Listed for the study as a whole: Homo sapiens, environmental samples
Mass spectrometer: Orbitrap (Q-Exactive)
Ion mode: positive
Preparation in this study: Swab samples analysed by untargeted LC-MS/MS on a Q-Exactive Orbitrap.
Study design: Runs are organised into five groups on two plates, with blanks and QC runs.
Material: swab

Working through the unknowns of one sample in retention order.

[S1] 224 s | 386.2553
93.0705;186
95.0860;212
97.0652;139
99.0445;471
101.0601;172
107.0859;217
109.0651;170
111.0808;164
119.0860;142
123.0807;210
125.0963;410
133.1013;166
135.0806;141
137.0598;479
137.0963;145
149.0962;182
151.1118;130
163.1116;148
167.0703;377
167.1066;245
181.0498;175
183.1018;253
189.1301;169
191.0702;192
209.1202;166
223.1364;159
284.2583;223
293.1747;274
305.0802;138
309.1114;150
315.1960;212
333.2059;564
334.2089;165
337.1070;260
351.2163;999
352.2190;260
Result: Tentative composition C20H36NO6+. A better scan would help confirm this.
Peaks: 351.2163 C20H31O5+ (H2O + NH3 lost) | 333.2059 C20H29O4+ (2 H2O + NH3 lost) | 315.1960 C20H27O3+ (H9NO3 lost) | 293.1747 C17H25O4+ (C3H11NO2 lost) | 284.2583 C17H34NO2+ | 209.1202 C15H15N+• | 191.0702 C11H11O3+ | 183.1018 C10H15O3+ | 181.0498 C9H9O4+ | 167.1066 C10H15O2+ | 167.0703 C9H11O3+ | 163.1116 C11H15O+ | 151.1118 C10H15O+ | 149.0962 C10H13O+ | 137.0963 C9H13O+ | 137.0598 C8H9O2+ | 135.0806 C9H11O+ | 133.1013 C10H13+ | 119.0860 C9H11+ | 111.0808 C7H11O+ | 109.0651 C7H9O+ | 107.0859 C8H11+ | 101.0601 C5H9O2+ | 99.0445 C5H7O2+ | 97.0652 C6H9O+ | 95.0860 C7H11+ | 93.0705 C7H9+

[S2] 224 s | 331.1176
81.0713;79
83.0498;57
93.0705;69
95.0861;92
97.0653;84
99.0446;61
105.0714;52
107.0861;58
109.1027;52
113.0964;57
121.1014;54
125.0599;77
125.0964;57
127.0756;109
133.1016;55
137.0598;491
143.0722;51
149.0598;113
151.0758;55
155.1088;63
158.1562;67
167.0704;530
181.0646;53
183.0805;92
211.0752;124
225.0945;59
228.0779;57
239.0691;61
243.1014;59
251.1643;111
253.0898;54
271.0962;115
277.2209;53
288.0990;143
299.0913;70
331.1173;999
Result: Likely formula C18H18O6 ([M+H]+, ion C18H19O6+).
Peaks: 331.1173 C18H19O6+ (precursor) | 299.0913 C17H15O5+ (CH4O lost) | 288.0990 C16H16O5+• | 271.0962 C16H15O4+ (C2H4O2 lost) | 243.1014 C15H15O3+ (C3H4O3 lost) | 228.0779 C14H12O3+• | 211.0752 C14H11O2+ | 183.0805 C13H11O+ | 181.0646 C13H9O+ | 167.0704 C9H11O3+ | 151.0758 C9H11O2+ | 149.0598 C9H9O2+ | 137.0598 C8H9O2+ | 133.1016 C10H13+ | 127.0756 C7H11O2+ | 125.0599 C7H9O2+ | 121.1014 C9H13+ | 113.0964 C7H13O+ | 107.0861 C8H11+ | 99.0446 C5H7O2+ | 97.0653 C6H9O+ | 95.0861 C7H11+ | 93.0705 C7H9+ | 83.0498 C5H7O+

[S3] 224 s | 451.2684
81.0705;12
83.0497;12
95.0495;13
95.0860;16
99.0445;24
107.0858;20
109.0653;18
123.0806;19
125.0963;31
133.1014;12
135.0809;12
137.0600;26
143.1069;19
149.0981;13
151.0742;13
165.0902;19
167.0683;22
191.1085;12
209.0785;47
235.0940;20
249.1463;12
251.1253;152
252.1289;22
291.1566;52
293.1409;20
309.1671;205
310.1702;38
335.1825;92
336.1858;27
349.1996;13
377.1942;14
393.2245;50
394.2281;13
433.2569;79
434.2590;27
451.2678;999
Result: Small ions: 143.1069 C8H15O2+, 135.0809 C9H11O+, 133.1014 C10H13+, 109.0653 C7H9O+, 107.0858 C8H11+, 99.0445 C5H7O2+, 95.0860 C7H11+, 95.0495 C6H7O+, 83.0497 C5H7O+, 81.0705 C6H9+. Ranked ion formulas (unconfirmed): C23H40NaO7+ (77% of fragment height).

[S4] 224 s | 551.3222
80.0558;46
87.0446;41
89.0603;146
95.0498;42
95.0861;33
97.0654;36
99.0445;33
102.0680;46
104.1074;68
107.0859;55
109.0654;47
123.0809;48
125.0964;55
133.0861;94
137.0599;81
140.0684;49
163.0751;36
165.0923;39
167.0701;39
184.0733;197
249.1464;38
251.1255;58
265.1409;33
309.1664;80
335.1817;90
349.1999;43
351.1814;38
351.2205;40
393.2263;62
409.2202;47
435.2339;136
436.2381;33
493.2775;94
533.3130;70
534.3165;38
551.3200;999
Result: Precursor loses H2O to 533.3130. Small ions: 133.0861 C6H13O3+, 109.0654 C7H9O+, 107.0859 C8H11+, 104.1074 C5H14NO+, 99.0445 C5H7O2+, 97.0654 C6H9O+, 95.0861 C7H11+, 95.0498 C6H7O+, 89.0603 C4H9O2+, 87.0446 C4H7O2+.

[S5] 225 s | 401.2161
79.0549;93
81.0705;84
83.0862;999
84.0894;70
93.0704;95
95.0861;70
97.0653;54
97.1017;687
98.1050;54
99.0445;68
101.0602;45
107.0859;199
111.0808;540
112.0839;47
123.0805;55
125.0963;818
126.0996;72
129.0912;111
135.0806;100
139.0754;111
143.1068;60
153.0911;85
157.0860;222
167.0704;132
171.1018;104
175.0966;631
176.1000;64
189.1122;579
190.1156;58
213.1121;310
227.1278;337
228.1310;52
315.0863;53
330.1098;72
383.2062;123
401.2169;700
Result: Tentative composition C20H33O8+.
Peaks: 401.2169 C20H33O8+ (precursor) | 383.2062 C20H31O7+ (H2O lost) | 227.1278 C12H19O4+ | 213.1121 C11H17O4+ | 189.1122 C9H17O4+ | 175.0966 C8H15O4+ | 171.1018 C9H15O3+ | 167.0704 C9H11O3+ | 157.0860 C8H13O3+ | 153.0911 C9H13O2+ | 143.1068 C8H15O2+ | 139.0754 C8H11O2+ | 135.0806 C9H11O+ | 129.0912 C7H13O2+ | 111.0808 C7H11O+ | 107.0859 C8H11+ | 101.0602 C5H9O2+ | 99.0445 C5H7O2+ | 97.1017 C7H13+ | 97.0653 C6H9O+ | 95.0861 C7H11+ | 93.0704 C7H9+ | 83.0862 C6H11+ | 81.0705 C6H9+ | 79.0549 C6H7+

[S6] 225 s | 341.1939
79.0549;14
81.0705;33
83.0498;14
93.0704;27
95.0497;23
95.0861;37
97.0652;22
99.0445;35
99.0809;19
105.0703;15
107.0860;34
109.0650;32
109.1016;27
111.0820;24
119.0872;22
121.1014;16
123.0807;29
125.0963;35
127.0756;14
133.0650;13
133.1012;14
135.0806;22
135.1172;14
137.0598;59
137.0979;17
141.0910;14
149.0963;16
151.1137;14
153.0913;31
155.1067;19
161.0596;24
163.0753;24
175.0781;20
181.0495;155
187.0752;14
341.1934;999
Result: Likely formula C16H30O6 ([M+Na]+, ion C16H30NaO6+). Likely class: Fatty Acyls. This ion alone may not settle the call.
Peaks: 341.1934 C16H30NaO6+ (precursor) | 163.0753 C10H11O2+ | 161.0596 C10H9O2+ | 155.1067 C9H15O2+ | 153.0913 C9H13O2+ | 149.0963 C10H13O+ | 141.0910 C8H13O2+ | 137.0598 C8H9O2+ | 135.1172 C10H15+ | 135.0806 C9H11O+ | 133.1012 C10H13+ | 133.0650 C9H9O+ | 127.0756 C7H11O2+ | 121.1014 C9H13+ | 109.1016 C8H13+ | 109.0650 C7H9O+ | 107.0860 C8H11+ | 105.0703 C8H9+ | 99.0809 C6H11O+ | 99.0445 C5H7O2+ | 97.0652 C6H9O+ | 95.0861 C7H11+ | 95.0497 C6H7O+ | 93.0704 C7H9+ | 83.0498 C5H7O+ | 81.0705 C6H9+ | 79.0549 C6H7+

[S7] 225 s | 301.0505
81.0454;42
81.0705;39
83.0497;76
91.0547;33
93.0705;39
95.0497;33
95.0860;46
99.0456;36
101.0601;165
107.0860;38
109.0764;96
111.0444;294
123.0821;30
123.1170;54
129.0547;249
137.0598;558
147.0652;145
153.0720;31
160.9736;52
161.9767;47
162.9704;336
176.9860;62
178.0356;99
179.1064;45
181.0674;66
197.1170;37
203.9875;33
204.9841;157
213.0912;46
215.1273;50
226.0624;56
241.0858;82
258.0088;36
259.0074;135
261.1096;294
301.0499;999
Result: Small ions: 129.0547 C6H9O3+, 111.0444 C6H7O2+, 109.0764 C6H9N2+, 107.0860 C8H11+, 101.0601 C5H9O2+, 95.0860 C7H11+, 95.0497 C6H7O+, 93.0705 C7H9+, 91.0547 C7H7+, 83.0497 C5H7O+, 81.0705 C6H9+, 81.0454 C4H5N2+.

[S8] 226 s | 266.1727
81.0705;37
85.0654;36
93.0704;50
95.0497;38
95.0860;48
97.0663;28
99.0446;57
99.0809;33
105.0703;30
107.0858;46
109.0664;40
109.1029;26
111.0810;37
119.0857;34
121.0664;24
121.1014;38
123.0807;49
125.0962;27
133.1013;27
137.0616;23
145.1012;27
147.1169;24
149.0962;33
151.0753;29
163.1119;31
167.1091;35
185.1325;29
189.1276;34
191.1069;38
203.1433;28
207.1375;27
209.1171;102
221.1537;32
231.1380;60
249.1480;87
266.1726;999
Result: Composition C13H25NNaO3+; not identified further. This ion alone may not settle the call.
Peaks: 266.1726 C13H25NNaO3+ (precursor) | 207.1375 C13H19O2+ (H6NNaO lost) | 189.1276 C13H17O+ (H8NNaO2 lost) | 163.1119 C11H15O+ | 149.0962 C10H13O+ | 147.1169 C11H15+ | 145.1012 C11H13+ | 133.1013 C10H13+ | 121.1014 C9H13+ | 119.0857 C9H11+ | 111.0810 C7H11O+ | 107.0858 C8H11+ | 105.0703 C8H9+ | 99.0809 C6H11O+ | 99.0446 C5H7O2+ | 95.0860 C7H11+ | 95.0497 C6H7O+ | 93.0704 C7H9+ | 85.0654 C5H9O+ | 81.0705 C6H9+
